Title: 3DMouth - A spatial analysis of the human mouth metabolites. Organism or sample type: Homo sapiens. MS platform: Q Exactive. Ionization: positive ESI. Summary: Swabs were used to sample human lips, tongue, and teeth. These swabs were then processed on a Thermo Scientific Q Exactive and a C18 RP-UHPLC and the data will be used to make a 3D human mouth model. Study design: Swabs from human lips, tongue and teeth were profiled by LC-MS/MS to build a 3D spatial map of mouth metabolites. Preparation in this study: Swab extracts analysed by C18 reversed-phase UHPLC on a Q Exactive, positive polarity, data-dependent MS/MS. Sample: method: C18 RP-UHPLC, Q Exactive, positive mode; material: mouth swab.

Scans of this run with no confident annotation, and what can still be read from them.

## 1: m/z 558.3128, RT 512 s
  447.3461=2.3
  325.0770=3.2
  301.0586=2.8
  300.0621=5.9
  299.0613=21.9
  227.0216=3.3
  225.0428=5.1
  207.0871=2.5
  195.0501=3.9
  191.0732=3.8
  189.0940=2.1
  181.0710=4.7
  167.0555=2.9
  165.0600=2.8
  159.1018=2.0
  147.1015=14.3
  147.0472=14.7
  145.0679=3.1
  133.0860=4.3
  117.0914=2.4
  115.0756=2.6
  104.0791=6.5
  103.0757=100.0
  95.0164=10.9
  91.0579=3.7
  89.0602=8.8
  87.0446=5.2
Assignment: Small ions: 89.0602 C4H9O2+, 87.0446 C4H7O2+. No formula scored well. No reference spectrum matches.

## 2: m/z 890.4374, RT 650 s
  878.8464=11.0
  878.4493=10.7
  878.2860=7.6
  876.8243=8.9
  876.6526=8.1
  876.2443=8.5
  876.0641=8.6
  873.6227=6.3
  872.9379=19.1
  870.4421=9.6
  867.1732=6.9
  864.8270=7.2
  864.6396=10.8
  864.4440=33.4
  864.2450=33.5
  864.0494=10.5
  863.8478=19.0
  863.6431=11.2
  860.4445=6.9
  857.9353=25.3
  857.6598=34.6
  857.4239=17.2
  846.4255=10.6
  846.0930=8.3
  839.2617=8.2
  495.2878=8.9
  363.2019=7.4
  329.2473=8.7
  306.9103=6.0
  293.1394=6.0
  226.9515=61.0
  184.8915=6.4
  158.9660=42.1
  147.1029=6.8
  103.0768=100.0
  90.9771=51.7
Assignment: Small ions: 147.1029 C7H15O3+. No formula scored well. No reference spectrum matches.

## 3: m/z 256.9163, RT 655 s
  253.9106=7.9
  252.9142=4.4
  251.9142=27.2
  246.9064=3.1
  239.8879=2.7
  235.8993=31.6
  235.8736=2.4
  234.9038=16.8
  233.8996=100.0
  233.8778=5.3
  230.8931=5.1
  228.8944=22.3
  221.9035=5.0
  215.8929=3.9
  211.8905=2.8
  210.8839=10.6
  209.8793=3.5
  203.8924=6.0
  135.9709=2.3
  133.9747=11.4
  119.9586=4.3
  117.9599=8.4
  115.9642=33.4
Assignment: Likely inorganic or metal-containing ion.
